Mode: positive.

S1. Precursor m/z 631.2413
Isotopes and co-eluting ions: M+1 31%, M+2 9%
mz:187.087 ab:3
mz:255.114 ab:13 C15H15N2O2+
mz:257.128 ab:2
mz:269.129 ab:2
mz:271.145 ab:3
mz:283.109 ab:5 C16H15N2O3+
mz:285.125 ab:2
mz:299.140 ab:100 C17H19N2O3+
mz:300.148 ab:2
mz:301.119 ab:16 C16H17N2O4+
mz:315.099 ab:2
mz:326.127 ab:2
mz:327.133 ab:2
mz:383.161 ab:2
mz:410.146 ab:3
mz:513.212 ab:2
mz:571.221 ab:4
mz:631.241 ab:11 precursor
Call: Ion C33H35N4O9+, likely [M+H]+ of C33H34N4O9; structure open. Likely class: Tetrapyrroles and derivatives. Elutes at 1.4 min. Collision energy 30.

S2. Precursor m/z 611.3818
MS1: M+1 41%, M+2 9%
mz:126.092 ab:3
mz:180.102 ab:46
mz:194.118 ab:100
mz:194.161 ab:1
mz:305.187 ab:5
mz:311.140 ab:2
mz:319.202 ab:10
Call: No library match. Formula candidates: C34H51N4O6+ (score 0.55, explains 96%). Under C34H51N4O6+: peaks explained: 319.202 C18H27N2O3+, 305.187 C17H25N2O3+, 194.118 C11H16NO2+, 180.102 C10H14NO2+. Elutes at 1.4 min. Collision energy 30.

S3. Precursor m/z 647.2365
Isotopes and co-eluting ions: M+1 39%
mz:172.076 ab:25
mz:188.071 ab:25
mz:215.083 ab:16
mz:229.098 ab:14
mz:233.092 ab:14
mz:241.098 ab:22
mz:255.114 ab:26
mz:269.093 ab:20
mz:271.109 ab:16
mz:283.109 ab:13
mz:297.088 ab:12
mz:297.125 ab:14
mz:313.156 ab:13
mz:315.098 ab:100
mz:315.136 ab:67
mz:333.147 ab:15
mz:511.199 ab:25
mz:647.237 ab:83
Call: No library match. Formula: undetermined. Elutes at 1.5 min. Collision energy 30.

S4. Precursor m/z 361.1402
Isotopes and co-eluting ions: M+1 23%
mz:81.070 ab:3 C6H9+
mz:85.065 ab:9 C5H9O+
mz:109.065 ab:2 C7H9O+
mz:127.076 ab:6 C7H11O2+
mz:166.050 ab:5 C8H8NO3+
mz:189.067 ab:3 C10H9N2O2+
mz:207.077 ab:8 C10H11N2O3+
mz:233.093 ab:3 C12H13N2O3+
mz:255.114 ab:6 C15H15N2O2+
mz:259.108 ab:10 C14H15N2O3+
mz:271.108 ab:8 C15H15N2O3+ (loss of C3H6O3)
mz:289.120 ab:16
mz:297.125 ab:7 C17H17N2O3+ (loss of CH2O2 + H2O)
mz:301.119 ab:3 C16H17N2O4+ (loss of C2H4O2)
mz:315.135 ab:10 C17H19N2O4+ (loss of CH2O2)
mz:333.145 ab:20 C17H21N2O5+ (loss of CO)
mz:343.128 ab:10
mz:361.140 ab:100 precursor
Call: Ion C18H21N2O6+, likely [M+H]+ of C18H20N2O6; structure open. Elutes at 1.5 min. Collision energy 30.

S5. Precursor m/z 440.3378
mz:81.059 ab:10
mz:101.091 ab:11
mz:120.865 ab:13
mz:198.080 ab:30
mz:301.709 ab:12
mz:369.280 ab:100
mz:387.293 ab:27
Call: Ion C25H46NO5+, likely [M+NH4]+ of C25H42O5; structure open. Elutes at 1.5 min. Collision energy 30.

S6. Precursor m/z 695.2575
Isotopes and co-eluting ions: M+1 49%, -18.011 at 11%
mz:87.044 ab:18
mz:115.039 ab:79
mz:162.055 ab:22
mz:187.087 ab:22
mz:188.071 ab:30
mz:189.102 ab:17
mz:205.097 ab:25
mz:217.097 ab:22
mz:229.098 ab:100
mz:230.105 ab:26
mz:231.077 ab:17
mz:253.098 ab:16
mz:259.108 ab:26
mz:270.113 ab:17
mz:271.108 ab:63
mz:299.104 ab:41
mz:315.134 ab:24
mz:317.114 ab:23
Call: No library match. Formula candidates: C34H39N4O12+ (score 0.16, explains 92%). Low-mass fragments fit 115.039 C5H7O3+, 87.044 C4H7O2+. Elutes at 1.5 min. Collision energy 30.

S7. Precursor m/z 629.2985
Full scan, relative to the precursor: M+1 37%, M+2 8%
mz:239.118 ab:2
mz:241.134 ab:1
mz:243.113 ab:7 C14H15N2O2+
mz:255.114 ab:3
mz:271.144 ab:3
mz:285.125 ab:17 C16H17N2O3+
mz:285.160 ab:4
mz:298.132 ab:1
mz:299.139 ab:2
mz:313.155 ab:100 C18H21N2O3+
mz:314.162 ab:3
mz:315.134 ab:2
mz:315.171 ab:2
mz:317.150 ab:18 C17H21N2O4+
Call: Best ion formula, uncertain: C35H41N4O7+. Likely class: Tetrapyrroles and derivatives. Elutes at 1.5 min. Collision energy 30.

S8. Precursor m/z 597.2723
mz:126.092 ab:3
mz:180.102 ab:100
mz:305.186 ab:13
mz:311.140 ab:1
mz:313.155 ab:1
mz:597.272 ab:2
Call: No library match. Formula: undetermined. The spectrum may be mixed. Elutes at 1.5 min. Collision energy 30.

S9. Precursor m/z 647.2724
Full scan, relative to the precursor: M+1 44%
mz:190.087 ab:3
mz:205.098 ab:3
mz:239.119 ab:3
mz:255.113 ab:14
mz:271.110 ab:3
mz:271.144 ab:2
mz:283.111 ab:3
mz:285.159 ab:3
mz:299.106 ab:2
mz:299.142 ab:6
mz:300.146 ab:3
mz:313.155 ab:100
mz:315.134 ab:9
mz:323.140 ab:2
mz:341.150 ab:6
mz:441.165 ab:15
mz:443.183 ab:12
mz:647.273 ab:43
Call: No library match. Formula: undetermined. Elutes at 1.6 min. Collision energy 30.

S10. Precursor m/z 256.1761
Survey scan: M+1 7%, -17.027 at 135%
mz:60.026 ab:4
mz:62.023 ab:4
mz:89.060 ab:100 C4H9O2+ (*CCOCCO)
mz:133.086 ab:71 C6H13O3+ (*CCOCCOCCO)
mz:148.843 ab:5
mz:158.060 ab:5
mz:177.112 ab:5 C8H17O4+ (*CCOCCOCCOCCO)
mz:194.853 ab:5
mz:228.123 ab:22
mz:239.149 ab:94 C10H23O6+ (loss of NH3)
mz:241.096 ab:7
Call: [M+NH4]+ of C10H22O6, probably pentaethylene glycol, OCCOCCOCCOCCOCCO. Likely class: Organooxygen compounds. Elutes at 1.7 min. Collision energy 30.
Structure candidates for C10H22O6 [M+NH4]+, most likely first: pentaethylene glycol, OCCOCCOCCOCCOCCO 89% | not listed 11%

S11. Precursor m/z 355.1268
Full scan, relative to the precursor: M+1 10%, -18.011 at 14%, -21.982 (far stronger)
mz:80.893 ab:5
mz:91.057 ab:9
mz:184.968 ab:6
mz:219.066 ab:6 C12H11O4+
mz:224.095 ab:5
mz:247.895 ab:5
mz:279.112 ab:32 C15H16N2NaO2+ (loss of C2H4O3)
mz:285.008 ab:9
mz:323.101 ab:100 C16H16N2NaO4+ (loss of CH4O)
mz:337.116 ab:15 C17H18N2NaO4+ (loss of H2O)
mz:355.126 ab:28 precursor
Call: Best ion formula, uncertain: C17H20N2NaO5+. Another ion of the same compound would help confirm this. Elutes at 1.8 min. Collision energy 30.

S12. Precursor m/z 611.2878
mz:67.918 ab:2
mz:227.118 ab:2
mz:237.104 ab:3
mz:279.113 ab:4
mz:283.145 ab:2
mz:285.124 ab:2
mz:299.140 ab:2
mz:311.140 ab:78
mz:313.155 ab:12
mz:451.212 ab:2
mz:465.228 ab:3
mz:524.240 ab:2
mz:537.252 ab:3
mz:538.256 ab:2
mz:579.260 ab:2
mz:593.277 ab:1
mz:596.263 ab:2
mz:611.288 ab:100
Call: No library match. Formula: undetermined. Elutes at 1.9 min. Collision energy 30.

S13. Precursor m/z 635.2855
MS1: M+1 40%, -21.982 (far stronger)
mz:83.055 ab:1
mz:138.930 ab:1
mz:213.172 ab:1
mz:268.124 ab:1
mz:313.158 ab:2
mz:323.138 ab:53 C17H20N2NaO3+
mz:335.137 ab:18 C18H20N2NaO3+
mz:350.973 ab:1
mz:635.285 ab:100 precursor
Call: Ion C35H40N4NaO6+, likely [M+Na]+ of C35H40N4O6; structure open. Elutes at 1.9 min. Collision energy 30.
Structure candidates for C35H40N4O6 [M+Na]+, most likely first: C=CC1=C(C)C(=Cc2[nH]c(Cc3[nH]c(C=C4NC(=O)C(C)=C4C=C)c(C)c3CCC(=O)OC)c(CCC(=O)OC)c2C)NC1=O 24% | C=CC1=C(C)C(=O)NC1=Cc1[nH]c(Cc2[nH]c(C=C3NC(=O)C(C)=C3C=C)c(C)c2CCC(=O)OC)c(CCC(=O)OC)c1C 19% | C=CC1=C(C)C(=O)NC1=Cc1[nH]c(Cc2[nH]c(C=C3NC(=O)C(C)=C3C=C)c(C)c2CC(C)C(=O)O)c(CC(C)C(=O)O)c1C 6% | C=CC1=C(C)C(=Cc2[nH]c(Cc3[nH]c(C=C4NC(=O)C(C=C)=C4C)c(C)c3CCC(=O)OC)c(CCC(=O)OC)c2C)NC1=O 5% | not listed 46%

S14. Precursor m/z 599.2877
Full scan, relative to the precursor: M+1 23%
mz:225.103 ab:7 C14H13N2O+
mz:227.118 ab:11 C14H15N2O+
mz:239.119 ab:5 C15H15N2O+
mz:241.135 ab:6 C15H17N2O+
mz:267.113 ab:18 C16H15N2O2+
mz:282.113 ab:11 C17H16NO3+
mz:285.124 ab:56 C16H17N2O3+
mz:299.140 ab:23 C17H19N2O3+
mz:300.148 ab:8
mz:301.155 ab:27 C17H21N2O3+
mz:313.155 ab:81 C18H21N2O3+
mz:315.170 ab:9
mz:435.194 ab:3
mz:490.214 ab:11 C31H28N3O3+
mz:508.224 ab:4 C31H30N3O4+ (loss of C3H9NO2)
mz:564.251 ab:4 C34H34N3O5+ (loss of H2O + NH3)
mz:582.261 ab:63 C34H36N3O6+ (loss of NH3)
mz:599.287 ab:100 precursor
Call: Tentatively C=CC1=C(C)C(=Cc2[nH]c(Cc3[nH]c(C=C4NC(=O)C(C)=C4C=C)c(C)c3CCC(=O)O)c(CCC(=O)OC)c2C)NC1=O or a related isomer (C34H38N4O6, [M+H]+). Likely class: Tetrapyrroles and derivatives. Elutes at 2.9 min. Collision energy 30.
Structure candidates for C34H38N4O6 [M+H]+, most likely first: C=CC1=C(C)C(=Cc2[nH]c(Cc3[nH]c(C=C4NC(=O)C(C)=C4C=C)c(C)c3CCC(=O)O)c(CCC(=O)OC)c2C)NC1=O 13% | C=CC1=C(C)C(=O)NC1=Cc1[nH]c(Cc2[nH]c(C=C3NC(=O)C(C)=C3C=C)c(C)c2CCC(=O)OC)c(CCC(=O)O)c1C 4% | not listed 83%

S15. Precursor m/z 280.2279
mz:52.940 ab:1
mz:62.060 ab:12 C2H8NO+
mz:63.002 ab:1
mz:72.081 ab:10 C4H10N+
mz:120.081 ab:36 C8H10N+
mz:121.085 ab:35
mz:132.102 ab:15 C6H14NO2+
mz:133.106 ab:8
mz:171.791 ab:2
mz:199.959 ab:3
mz:219.175 ab:100 C15H23O+ (loss of C2H7NO)
mz:220.151 ab:2
mz:221.081 ab:3
Call: Best ion formula, uncertain: C17H30NO2+. Elutes at 3.1 min. Collision energy 30.
Structure candidates for C17H29NO2 [M+H]+, most likely first: 2,6-ditert-butyl-4-[(2-hydroxyethylamino)methyl]phenol, CC(C)(C)c1cc(CNCCO)cc(C(C)(C)C)c1O 10% | CC(C)(C)CC(C)(C)c1ccc(O)c(C[N+](C)(C)[O-])c1 4% | not listed 86%

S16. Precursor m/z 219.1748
mz:51.021 ab:1
mz:53.039 ab:6 C4H5+
mz:55.055 ab:1
mz:57.070 ab:1
mz:89.060 ab:1
mz:95.049 ab:21 C6H7O+
mz:99.986 ab:1
mz:105.045 ab:7
mz:122.951 ab:1
mz:141.001 ab:29
mz:203.144 ab:12 C14H19O+ (loss of CH4)
mz:219.175 ab:100 precursor
Call: Ion C15H23O+, likely [M+H]+ of C15H22O; structure open. Elutes at 3.1 min. Collision energy 30.

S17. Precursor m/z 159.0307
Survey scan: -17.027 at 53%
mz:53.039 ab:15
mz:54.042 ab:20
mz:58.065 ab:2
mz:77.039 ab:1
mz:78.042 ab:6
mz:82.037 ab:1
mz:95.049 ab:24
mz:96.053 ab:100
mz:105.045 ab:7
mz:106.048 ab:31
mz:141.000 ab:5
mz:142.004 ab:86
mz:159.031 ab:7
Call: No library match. Formula: undetermined. Precursor loses NH3 to 142.004. Low-mass fragments fit 95.049 C6H7O+, 53.039 C4H5+. Elutes at 3.2 min. Collision energy 30.

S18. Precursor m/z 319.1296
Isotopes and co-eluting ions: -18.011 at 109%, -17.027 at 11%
mz:69.926 ab:8
mz:110.142 ab:8
mz:241.097 ab:76 C14H13N2O2+ (loss of C2H6O3)
mz:255.113 ab:65 C15H15N2O2+ (loss of CH2O2 + H2O)
mz:256.098 ab:37 C15H14NO3+ (loss of CH5NO2)
mz:283.107 ab:100 C16H15N2O3+ (loss of 2 H2O)
mz:301.119 ab:55 C16H17N2O4+ (loss of H2O)
mz:302.105 ab:50
Call: Ion C16H19N2O5+, likely [M+H]+ of C16H18N2O5; structure open. Elutes at 3.5 min. Collision energy 30.
Structure candidates for C16H18N2O5 [M+H]+, most likely first: C=CC1=C(C)C(=O)NC1(O)C=C1NC(=O)C(CCC(=O)O)=C1C 8% | C=CC1=C(C)C(O)(C=C2NC(=O)C(CCC(=O)O)=C2C)NC1=O 6% | not listed 86%

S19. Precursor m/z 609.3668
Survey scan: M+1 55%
mz:55.055 ab:1
mz:83.086 ab:3 C6H11+
mz:126.091 ab:4 C7H12NO+
mz:166.087 ab:5 C9H12NO2+
mz:180.102 ab:8 C10H14NO2+
mz:194.118 ab:3 C11H16NO2+
mz:197.207 ab:5
mz:285.158 ab:1
mz:299.181 ab:1
mz:303.170 ab:1
mz:304.188 ab:1
mz:319.394 ab:1
mz:358.190 ab:5
mz:359.197 ab:75 C20H27N2O4+
mz:360.197 ab:3
mz:484.282 ab:76 C27H38N3O5+
mz:484.400 ab:1
mz:609.366 ab:100 precursor
Call: Ion C34H49N4O6+, likely [M+H]+ of C34H48N4O6; structure open. Elutes at 3.6 min. Collision energy 30.
Structure candidates for C34H48N4O6 [M+H]+, most likely first: CCC1C(=O)NC(C(C)C2=NC(=Cc3[nH]c(CC4NC(=O)C(C)C4CC)c(C)c3CCC(=O)O)C(CCC(=O)O)=C2C)C1C 16% | CCC1=C(C)C(Cc2[nH]c(CC3N=C(CC4NC(=O)C(C)C4CC)C(C)=C3CCC(=O)O)c(CCC(=O)OC)c2C)NC1=O (in silico) 4% | not listed 80%

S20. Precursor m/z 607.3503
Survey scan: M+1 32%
mz:271.147 ab:1
mz:285.161 ab:3
mz:299.179 ab:2
mz:357.182 ab:53 C20H25N2O4+
mz:358.190 ab:100 C20H26N2O4+•
mz:482.265 ab:18 C27H36N3O5+
mz:483.274 ab:10
mz:607.350 ab:66 precursor
Call: Best ion formula, uncertain: C34H47N4O6+. Elutes at 3.7 min. Collision energy 30.
Structure candidates for C34H46N4O6 [M+H]+, most likely first: CCC1=C(C)C(Cc2[nH]c(C=C3N=C(CC4NC(=O)C(C)C4CC)C(C)=C3CCC(=O)O)c(CCC(=O)OC)c2C)NC1=O (in silico) 14% | CCC1=C(C)C(Cc2[nH]c(C=C3N=C(CC4NC(=O)C(C)C4CC)C(C)=C3CCC(=O)OC)c(CCC(=O)O)c2C)NC1=O (in silico) 3% | not listed 83%

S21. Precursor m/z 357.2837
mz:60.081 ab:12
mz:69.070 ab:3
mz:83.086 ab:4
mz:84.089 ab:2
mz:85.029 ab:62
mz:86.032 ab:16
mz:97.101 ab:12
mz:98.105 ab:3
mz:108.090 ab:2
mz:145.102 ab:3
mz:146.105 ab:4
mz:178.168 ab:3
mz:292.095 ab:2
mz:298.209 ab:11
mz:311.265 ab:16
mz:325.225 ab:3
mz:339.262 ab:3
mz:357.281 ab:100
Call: Probably CAR 13:1, C20H37NO4, as [M+H]+. What was isolated is the M+1 isotope of that ion. Elutes at 3.9 min. Collision energy 30.

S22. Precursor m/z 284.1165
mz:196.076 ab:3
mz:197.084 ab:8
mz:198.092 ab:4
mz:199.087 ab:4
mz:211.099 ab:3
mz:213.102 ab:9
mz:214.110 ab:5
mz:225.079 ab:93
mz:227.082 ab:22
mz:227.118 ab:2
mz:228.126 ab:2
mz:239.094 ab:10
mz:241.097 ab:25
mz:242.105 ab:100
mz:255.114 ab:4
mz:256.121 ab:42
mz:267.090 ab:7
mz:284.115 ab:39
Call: Ion C14H14N5O2+, likely [M+H]+ of C14H13N5O2; structure open. Elutes at 4.5 min. Collision energy 30.

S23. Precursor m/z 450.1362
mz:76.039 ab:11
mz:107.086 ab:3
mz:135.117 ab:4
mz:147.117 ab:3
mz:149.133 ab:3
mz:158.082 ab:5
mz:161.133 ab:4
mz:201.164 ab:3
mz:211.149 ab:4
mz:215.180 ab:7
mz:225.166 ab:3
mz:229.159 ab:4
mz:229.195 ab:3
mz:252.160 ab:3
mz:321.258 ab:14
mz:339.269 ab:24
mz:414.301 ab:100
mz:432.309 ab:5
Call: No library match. Formula: undetermined. Low-mass fragments fit 158.082 C7H12NO3+, 76.039 C2H6NO2+. The spectrum may be mixed. Elutes at 5.0 min. Collision energy 30.

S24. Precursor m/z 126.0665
mz:70.927 ab:3
mz:81.045 ab:100 C4H5N2+ (loss of CH3NO)
mz:82.053 ab:50
mz:108.056 ab:27 C5H6N3+ (loss of H2O)
mz:109.064 ab:49 C5H7N3+•
mz:126.066 ab:83 precursor
Call: Tentatively (NE)-N-[2-(1H-imidazol-5-yl)ethylidene]hydroxylamine, ON=CCc1cnc[nH]1 (C5H7N3O, [M+H]+). Elutes at 5.1 min. Collision energy 30.
Structure candidates for C5H7N3O [M+H]+, most likely first: (NE)-N-[2-(1H-imidazol-5-yl)ethylidene]hydroxylamine, ON=CCc1cnc[nH]1 56% | not listed 44%

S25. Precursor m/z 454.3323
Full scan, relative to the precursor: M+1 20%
mz:76.039 ab:9 C2H6NO2+
mz:81.070 ab:8 C6H9+
mz:97.101 ab:10 C7H13+
mz:107.086 ab:8 C8H11+
mz:109.101 ab:7 C8H13+
mz:145.102 ab:12 C11H13+
mz:159.117 ab:14 C12H15+
mz:171.117 ab:8 C13H15+
mz:199.148 ab:8 C15H19+
mz:200.129 ab:8 C10H18NO3+
mz:213.165 ab:14 C16H21+
mz:227.180 ab:13 C17H23+
mz:241.196 ab:13 C18H25+
mz:253.196 ab:21 C19H25+
mz:255.211 ab:9 C19H27+
mz:281.227 ab:9 C21H29+
mz:379.300 ab:46 C27H39O+ (loss of C2H5NO2)
mz:454.333 ab:100 precursor
Call: Ion C29H44NO3+, likely [M+H-2H2O]+ of C29H47NO5; structure open. Likely class: Steroids and steroid derivatives. Elutes at 5.2 min. Collision energy 30.

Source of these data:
Species: Homo sapiens
Instrument: Thermo Q Exactive Plus Orbitrap
Study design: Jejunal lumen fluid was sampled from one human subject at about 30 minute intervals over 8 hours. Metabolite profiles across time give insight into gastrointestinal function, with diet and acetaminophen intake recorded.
This injection: material: jejunum lumen supernatant; time: time point 3; method: HILIC, positive mode; factor: Time point 3
Title: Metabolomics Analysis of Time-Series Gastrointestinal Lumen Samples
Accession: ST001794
